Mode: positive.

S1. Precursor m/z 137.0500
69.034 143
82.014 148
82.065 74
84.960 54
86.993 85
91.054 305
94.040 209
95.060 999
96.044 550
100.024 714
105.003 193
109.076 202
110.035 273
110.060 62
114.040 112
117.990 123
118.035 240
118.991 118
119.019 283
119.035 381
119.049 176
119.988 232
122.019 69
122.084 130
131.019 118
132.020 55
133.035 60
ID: Unknown. Eluted at 0.3 min.

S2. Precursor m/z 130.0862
56.965 94
70.065 163 C4H8N+ (loss of C2H4O2)
84.044 740 C4H6NO+ (loss of C2H6O)
84.081 999 C5H10N+ (loss of CH2O2)
88.953 72
88.990 62
102.022 144
107.001 127
112.112 97
120.032 41
130.086 392 precursor
ID: Tentatively Pipecolic acid, O=C(O)C1CCCCN1 (C6H11NO2, [M+H]+). Likely class: Carboxylic acids and derivatives. This scan alone may not settle the call. Eluted at 0.3 min.
Candidates for C6H11NO2 [M+H]+, with the chance of each: 0.57 Pipecolic acid, O=C(O)C1CCCCN1; 0.43 not listed

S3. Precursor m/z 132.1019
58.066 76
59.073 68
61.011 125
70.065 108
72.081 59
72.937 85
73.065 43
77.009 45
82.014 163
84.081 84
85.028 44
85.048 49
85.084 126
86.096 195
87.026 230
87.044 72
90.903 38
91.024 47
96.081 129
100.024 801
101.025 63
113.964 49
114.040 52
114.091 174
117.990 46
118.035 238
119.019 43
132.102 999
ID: Ion C6H14NO2+, likely [M+H]+ of C6H13NO2; structure open. Some main peaks are unassigned, so the spectrum may be mixed. Eluted at 0.3 min.

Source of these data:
Sample origin: Rattus norvegicus
Mass spectrometer: Q Exactive
Study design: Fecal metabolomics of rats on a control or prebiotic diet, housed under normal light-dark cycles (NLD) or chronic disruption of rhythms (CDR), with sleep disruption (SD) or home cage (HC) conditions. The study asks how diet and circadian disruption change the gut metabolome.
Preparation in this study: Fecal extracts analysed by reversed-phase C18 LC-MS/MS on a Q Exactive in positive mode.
Sample metadata: material: feces; setting: chronic disruption of rhythms; treatment: control diet
Dataset: ONR Primary - Rat - fecal
